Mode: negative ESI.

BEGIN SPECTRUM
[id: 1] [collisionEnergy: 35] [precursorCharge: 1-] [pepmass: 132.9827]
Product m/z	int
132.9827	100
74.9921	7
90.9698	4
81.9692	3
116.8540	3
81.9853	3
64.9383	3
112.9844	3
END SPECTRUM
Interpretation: Reads as inorganic or metal-containing ion. (p = 0.65). Retention 22.4 min.

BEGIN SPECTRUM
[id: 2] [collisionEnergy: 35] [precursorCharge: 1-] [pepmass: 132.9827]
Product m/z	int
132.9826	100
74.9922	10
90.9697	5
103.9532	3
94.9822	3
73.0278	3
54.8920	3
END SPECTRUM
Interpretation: Reads as inorganic or metal-containing ion. (p = 0.65) The spectrum may be mixed. Retention 20.8 min.

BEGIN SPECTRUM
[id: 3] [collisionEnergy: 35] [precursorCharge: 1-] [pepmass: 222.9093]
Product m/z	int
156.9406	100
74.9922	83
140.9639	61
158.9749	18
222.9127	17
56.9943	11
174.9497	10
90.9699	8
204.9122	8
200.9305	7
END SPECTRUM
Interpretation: Reads as inorganic or metal-containing ion. (p = 0.65) The spectrum may be mixed. Retention 18.1 min.

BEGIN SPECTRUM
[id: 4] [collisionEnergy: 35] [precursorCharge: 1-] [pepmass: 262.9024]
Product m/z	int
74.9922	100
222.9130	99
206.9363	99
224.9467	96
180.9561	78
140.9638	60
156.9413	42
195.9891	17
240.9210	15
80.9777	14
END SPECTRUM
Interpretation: Reads as inorganic or metal-containing ion. (p = 0.65). Retention 18.5 min.

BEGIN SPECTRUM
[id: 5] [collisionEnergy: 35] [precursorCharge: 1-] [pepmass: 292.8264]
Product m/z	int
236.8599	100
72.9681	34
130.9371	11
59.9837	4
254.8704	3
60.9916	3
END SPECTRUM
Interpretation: Reads as inorganic or metal-containing ion. (p = 0.80). Retention 17.1 min.

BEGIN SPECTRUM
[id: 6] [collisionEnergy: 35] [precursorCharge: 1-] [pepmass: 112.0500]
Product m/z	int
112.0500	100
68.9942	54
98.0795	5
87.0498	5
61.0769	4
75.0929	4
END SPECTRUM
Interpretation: Unassigned. Retention 26.5 min.

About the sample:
Organism: Mus musculus
Acquired on: Thermo Q Exactive Orbitrap
Treatment: 13C-glucose infusion of dam for 3 hours
Genotype: Akita diabetic dam
Time: embryonic day 10
Material: maternal serum
Health: diabetic pregnancy (hyperglycemic)
Sample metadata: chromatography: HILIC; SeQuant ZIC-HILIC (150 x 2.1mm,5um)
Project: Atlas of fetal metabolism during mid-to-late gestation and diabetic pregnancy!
